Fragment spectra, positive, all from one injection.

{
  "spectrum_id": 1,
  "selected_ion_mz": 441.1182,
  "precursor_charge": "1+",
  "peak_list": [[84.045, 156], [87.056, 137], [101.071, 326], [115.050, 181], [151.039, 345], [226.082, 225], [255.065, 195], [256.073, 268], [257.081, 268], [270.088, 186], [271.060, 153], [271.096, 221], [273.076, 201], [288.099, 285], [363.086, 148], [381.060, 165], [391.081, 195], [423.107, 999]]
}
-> Ion C23H21O9+, likely [M+H]+ of C23H20O9; structure open. RT = 38.5 min

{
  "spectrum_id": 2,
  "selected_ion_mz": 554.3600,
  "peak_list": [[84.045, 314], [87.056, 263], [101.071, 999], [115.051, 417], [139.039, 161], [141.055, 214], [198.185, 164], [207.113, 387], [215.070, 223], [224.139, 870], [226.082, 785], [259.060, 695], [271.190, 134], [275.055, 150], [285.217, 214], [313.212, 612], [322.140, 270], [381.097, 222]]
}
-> Fragments with one fitting formula: 141.055 C7H9O3+, 139.039 C7H7O3+, 115.051 C4H7N2O2+, 101.071 C4H9N2O+, 87.056 C3H7N2O+, 84.045 C4H6NO+. Commonly read as 84.045 (glutamate or glutamine fragment), though other structures fit. No confident formula. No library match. RT = 38.6 min

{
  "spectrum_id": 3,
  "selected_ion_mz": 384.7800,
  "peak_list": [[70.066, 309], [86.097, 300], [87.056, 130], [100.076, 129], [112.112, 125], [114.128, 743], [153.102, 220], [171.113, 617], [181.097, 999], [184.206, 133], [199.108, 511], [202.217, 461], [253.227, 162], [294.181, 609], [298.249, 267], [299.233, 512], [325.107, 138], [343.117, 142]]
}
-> Fragments with one fitting formula: 114.128 C7H16N+, 112.112 C7H14N+, 100.076 C5H10NO+, 87.056 C3H7N2O+, 86.097 C5H12N+, 70.066 C4H8N+. Commonly read as 86.097 (leucine or isoleucine immonium), 70.066 (proline immonium), though other structures fit. No confident formula. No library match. RT = 38.6 min

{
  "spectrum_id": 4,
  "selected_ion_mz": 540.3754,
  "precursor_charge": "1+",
  "peak_list": [[84.045, 54, "C4H6NO+"], [87.056, 107, "C3H7N2O+"], [89.060, 52], [101.071, 178, "C4H9N2O+"], [133.086, 57], [183.174, 89, "C12H23O+"], [209.129, 113, "C11H17N2O2+"], [226.155, 384, "C11H20N3O2+"], [227.139, 263, "C11H19N2O3+"], [241.180, 999, "C14H25O3+"], [244.166, 115, "C11H22N3O3+"], [281.042, 40], [297.217, 107, "C16H29N2O3+"], [324.155, 229, "C15H22N3O5+"], [506.323, 78]]
}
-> Tentatively CCCCCCCCCCCC(=O)NC(CC(N)=O)C(=O)NC(CCC(N)=O)C(=O)NC(C=O)CC(C)C or a related isomer (C27H49N5O6, [M+H]+). Class: Carboxylic acids and derivatives. (p = 0.56). RT = 38.6 min.
Structure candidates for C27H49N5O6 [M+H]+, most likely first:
  56% CCCCCCCCCCCC(=O)NC(CC(N)=O)C(=O)NC(CCC(N)=O)C(=O)NC(C=O)CC(C)C
  44% something else

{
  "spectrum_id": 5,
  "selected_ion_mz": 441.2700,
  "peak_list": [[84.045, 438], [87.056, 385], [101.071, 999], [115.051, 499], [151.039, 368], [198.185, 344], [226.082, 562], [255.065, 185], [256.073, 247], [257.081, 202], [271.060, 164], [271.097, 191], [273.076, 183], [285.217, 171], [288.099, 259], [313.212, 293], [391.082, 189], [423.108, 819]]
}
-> Fragments with one fitting formula: 115.051 C4H7N2O2+, 101.071 C4H9N2O+, 87.056 C3H7N2O+, 84.045 C4H6NO+. Commonly read as 84.045 (glutamate or glutamine fragment), though other structures fit. No confident formula. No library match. RT = 38.7 min

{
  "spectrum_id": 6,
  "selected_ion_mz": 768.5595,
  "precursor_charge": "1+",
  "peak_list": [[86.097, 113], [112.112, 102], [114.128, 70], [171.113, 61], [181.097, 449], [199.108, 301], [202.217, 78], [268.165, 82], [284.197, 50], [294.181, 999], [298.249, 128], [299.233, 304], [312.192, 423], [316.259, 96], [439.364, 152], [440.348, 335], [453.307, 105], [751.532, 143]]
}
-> Fragments with one fitting formula: 114.128 C7H16N+, 112.112 C7H14N+, 86.097 C5H12N+. No confident formula. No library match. RT = 39.0 min

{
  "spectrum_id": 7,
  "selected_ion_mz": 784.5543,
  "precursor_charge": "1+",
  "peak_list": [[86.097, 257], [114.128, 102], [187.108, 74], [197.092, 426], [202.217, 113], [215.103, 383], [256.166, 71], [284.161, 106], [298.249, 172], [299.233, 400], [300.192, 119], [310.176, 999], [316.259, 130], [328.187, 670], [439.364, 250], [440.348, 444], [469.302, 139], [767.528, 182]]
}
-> Fragments with one fitting formula: 114.128 C7H16N+, 86.097 C5H12N+. No confident formula. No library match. RT = 39.1 min

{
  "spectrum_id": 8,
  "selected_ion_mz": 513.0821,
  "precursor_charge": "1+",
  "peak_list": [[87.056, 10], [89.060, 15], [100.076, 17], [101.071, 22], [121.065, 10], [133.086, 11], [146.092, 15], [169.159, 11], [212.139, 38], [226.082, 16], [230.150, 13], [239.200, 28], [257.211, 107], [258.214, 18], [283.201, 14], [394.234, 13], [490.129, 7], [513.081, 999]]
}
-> Fragments with one fitting formula: 146.092 C5H12N3O2+, 133.086 C6H13O3+, 121.065 C8H9O+, 101.071 C4H9N2O+, 100.076 C5H10NO+, 89.060 C4H9O2+, 87.056 C3H7N2O+. No confident formula. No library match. RT = 39.1 min

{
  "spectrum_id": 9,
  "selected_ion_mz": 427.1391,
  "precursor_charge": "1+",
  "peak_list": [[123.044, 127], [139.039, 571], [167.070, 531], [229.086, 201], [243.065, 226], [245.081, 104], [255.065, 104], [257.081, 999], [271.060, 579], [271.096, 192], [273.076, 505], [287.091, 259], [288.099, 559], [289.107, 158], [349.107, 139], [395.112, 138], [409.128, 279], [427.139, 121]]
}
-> Ion formula C23H23O8+; adduct and structure open. RT = 39.1 min

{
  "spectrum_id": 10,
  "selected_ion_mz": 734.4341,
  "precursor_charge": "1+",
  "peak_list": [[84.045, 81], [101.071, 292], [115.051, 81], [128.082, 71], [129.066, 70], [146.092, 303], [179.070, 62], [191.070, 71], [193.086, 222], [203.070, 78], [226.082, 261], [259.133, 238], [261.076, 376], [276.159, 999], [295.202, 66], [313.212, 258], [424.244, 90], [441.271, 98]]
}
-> Fragments with one fitting formula: 146.092 C5H12N3O2+, 129.066 C5H9N2O2+, 128.082 C5H10N3O+, 115.051 C4H7N2O2+, 101.071 C4H9N2O+, 84.045 C4H6NO+. No confident formula. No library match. RT = 39.2 min

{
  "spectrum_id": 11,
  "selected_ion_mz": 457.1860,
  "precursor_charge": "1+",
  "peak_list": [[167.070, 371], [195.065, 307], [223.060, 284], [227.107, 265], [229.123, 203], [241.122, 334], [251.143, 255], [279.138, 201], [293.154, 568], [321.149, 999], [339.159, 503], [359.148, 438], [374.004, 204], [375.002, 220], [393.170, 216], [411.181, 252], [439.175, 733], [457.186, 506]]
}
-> Likely calcium adduct ion: CaC16H35NO11+. (p = 0.63). RT = 39.2 min

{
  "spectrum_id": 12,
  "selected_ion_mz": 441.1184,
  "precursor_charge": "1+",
  "peak_list": [[84.045, 282], [101.071, 611], [115.051, 276], [151.039, 685, "C8H7O3+"], [151.075, 283, "C9H11O2+"], [165.055, 530, "C9H9O3+"], [165.091, 485, "C10H13O2+"], [179.070, 419, "C10H11O3+"], [215.070, 505, "C13H11O3+"], [226.082, 358], [257.081, 350, "C15H13O4+"], [259.060, 282, "C14H11O5+"], [271.060, 244, "C15H11O5+"], [273.076, 443, "C15H13O5+"], [277.071, 599, "C14H13O6+"], [285.076, 530, "C16H13O5+"], [301.071, 246, "C16H13O6+"], [423.108, 999, "C23H19O8+"]]
}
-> Ion C23H21O9+, likely [M+H]+ of C23H20O9; structure open. (p = 0.82). RT = 39.3 min

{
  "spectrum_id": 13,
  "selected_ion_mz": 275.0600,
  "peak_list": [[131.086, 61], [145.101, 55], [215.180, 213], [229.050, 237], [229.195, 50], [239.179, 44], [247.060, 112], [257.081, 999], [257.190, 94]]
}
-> Fragments with one fitting formula: 131.086 C10H11+. No confident formula. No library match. RT = 39.4 min

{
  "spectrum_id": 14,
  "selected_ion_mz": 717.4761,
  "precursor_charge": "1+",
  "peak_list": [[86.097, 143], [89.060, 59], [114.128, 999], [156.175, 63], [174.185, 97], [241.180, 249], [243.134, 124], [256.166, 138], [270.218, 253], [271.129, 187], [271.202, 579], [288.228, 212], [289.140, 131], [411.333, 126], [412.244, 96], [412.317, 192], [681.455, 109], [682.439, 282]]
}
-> Fragments with one fitting formula: 174.185 C10H24NO+, 156.175 C10H22N+, 114.128 C7H16N+, 89.060 C4H9O2+, 86.097 C5H12N+. No confident formula. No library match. RT = 39.4 min

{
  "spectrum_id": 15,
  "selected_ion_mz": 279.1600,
  "peak_list": [[57.071, 115, "C4H9+"], [67.055, 79, "C5H7+"], [81.071, 108, "C6H9+"], [93.070, 93, "C7H9+"], [121.101, 98, "C9H13+"], [122.105, 85], [123.117, 82, "C9H15+"], [124.120, 76], [148.120, 84], [149.023, 999, "C8H5O3+"], [150.136, 103], [164.152, 84], [194.126, 121], [208.141, 182], [218.199, 284], [222.157, 101], [242.198, 181], [260.209, 237]]
}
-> Ion C16H23O4+, likely [M+H]+ of C16H22O4; structure open. Class: Benzene and substituted derivatives. (p = 0.90). RT = 39.5 min

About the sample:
Source: Aspergillus nidulans
Acquired on: Q Exactive
Preparation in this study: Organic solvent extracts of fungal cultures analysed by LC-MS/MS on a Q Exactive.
Genotype: rpdA knockdown
Strain: FGSC A4
Extract: organic solvent extract
Study: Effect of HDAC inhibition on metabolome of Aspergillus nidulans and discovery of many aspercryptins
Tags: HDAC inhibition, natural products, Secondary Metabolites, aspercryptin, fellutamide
